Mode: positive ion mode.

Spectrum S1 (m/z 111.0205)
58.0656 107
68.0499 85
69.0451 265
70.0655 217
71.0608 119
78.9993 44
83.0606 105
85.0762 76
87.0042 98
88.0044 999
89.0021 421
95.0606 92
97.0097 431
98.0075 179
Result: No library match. No formula scored well. Observed at 410 s.

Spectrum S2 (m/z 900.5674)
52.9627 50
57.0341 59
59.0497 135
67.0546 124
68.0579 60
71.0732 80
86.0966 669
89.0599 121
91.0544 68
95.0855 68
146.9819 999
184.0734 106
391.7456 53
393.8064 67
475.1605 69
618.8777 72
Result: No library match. No formula scored well. Low-mass fragments fit 95.0855 C7H11+, 91.0544 C7H7+, 89.0599 C4H9O2+, 86.0966 C5H12N+, 67.0546 C5H7+, 59.0497 C3H7O+. Observed at 418 s.

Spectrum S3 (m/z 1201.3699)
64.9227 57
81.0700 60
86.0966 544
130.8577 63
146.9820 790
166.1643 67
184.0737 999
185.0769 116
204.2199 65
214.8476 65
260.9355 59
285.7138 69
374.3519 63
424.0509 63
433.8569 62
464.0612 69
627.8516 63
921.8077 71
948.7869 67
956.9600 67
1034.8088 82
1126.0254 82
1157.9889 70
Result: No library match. No formula scored well. Low-mass fragments fit 86.0966 C5H12N+, 81.0700 C6H9+. Observed at 423 s.

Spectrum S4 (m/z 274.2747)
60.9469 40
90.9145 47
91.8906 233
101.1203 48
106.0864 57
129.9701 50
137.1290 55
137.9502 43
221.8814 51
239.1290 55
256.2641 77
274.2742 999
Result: Ion formula probably C16H36NO2+. Observed at 425 s.

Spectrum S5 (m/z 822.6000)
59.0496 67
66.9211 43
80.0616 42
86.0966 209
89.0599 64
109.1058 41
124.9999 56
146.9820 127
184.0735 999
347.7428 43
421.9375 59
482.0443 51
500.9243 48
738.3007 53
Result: Ion formula probably C47H85NO8P+. Observed at 448 s.
Peaks:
- 59.0496 C3H7O+
- 86.0966 C5H12N+
- 124.9999 C2H6O4P+
- 184.0735 C5H15NO4P+

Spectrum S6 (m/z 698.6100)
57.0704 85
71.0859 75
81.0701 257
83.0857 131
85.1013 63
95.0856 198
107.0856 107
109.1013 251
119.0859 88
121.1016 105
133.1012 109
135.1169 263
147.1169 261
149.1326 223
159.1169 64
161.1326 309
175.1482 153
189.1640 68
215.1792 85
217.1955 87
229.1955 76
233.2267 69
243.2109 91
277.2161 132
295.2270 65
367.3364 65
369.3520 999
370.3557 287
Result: Ion C45H80NO4+, likely [M+NH4]+ of C45H76O4; structure open. Observed at 463 s.
Peaks:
- 57.0704 C4H9+
- 71.0859 C5H11+
- 81.0701 C6H9+
- 83.0857 C6H11+
- 85.1013 C6H13+
- 95.0856 C7H11+
- 107.0856 C8H11+
- 109.1013 C8H13+
- 119.0859 C9H11+
- 121.1016 C9H13+
- 133.1012 C10H13+
- 135.1169 C10H15+
- 147.1169 C11H15+
- 149.1326 C11H17+
- 159.1169 C12H15+
- 161.1326 C12H17+
- 175.1482 C13H19+
- 189.1640 C14H21+
- 215.1792 C16H23+
- 217.1955 C16H25+
- 229.1955 C17H25+
- 233.2267 C17H29+
- 243.2109 C18H27+
- 277.2161 C18H29O2+
- 295.2270 C18H31O3+
- 367.3364 C27H43+
- 369.3520 C27H45+

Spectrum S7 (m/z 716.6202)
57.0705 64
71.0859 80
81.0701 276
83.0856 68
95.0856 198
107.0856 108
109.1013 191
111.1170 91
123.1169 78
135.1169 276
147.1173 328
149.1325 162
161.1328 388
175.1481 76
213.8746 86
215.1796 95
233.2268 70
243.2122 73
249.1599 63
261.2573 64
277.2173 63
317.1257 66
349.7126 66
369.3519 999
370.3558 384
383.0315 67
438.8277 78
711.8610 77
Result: Tentatively the lipid CE 18:1;O3 (C45H78O5, [M+NH4]+). Observed at 466 s.
Peaks:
- 57.0705 C4H9+
- 71.0859 C5H11+
- 81.0701 C6H9+
- 83.0856 C6H11+
- 95.0856 C7H11+
- 107.0856 C8H11+
- 109.1013 C8H13+
- 111.1170 C8H15+
- 123.1169 C9H15+
- 135.1169 C10H15+
- 147.1173 C11H15+
- 149.1325 C11H17+
- 161.1328 C12H17+
- 175.1481 C13H19+
- 215.1796 C16H23+
- 233.2268 C17H29+
- 261.2573 C19H33+
- 277.2173 C18H29O2+
- 369.3519 C27H45+

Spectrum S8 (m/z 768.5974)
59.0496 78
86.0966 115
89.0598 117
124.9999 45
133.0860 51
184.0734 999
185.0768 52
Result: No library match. No formula scored well. Low-mass fragments fit 133.0860 C6H13O3+, 89.0598 C4H9O2+, 86.0966 C5H12N+, 59.0496 C3H7O+. Observed at 490 s.

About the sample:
Acquired on: Q Exactive
Run type: blank
Method: C18 positive mode DDA Q Exactive
Project: Maternal Infant Mouse Antibiotics
Keywords: antibiotics, milk
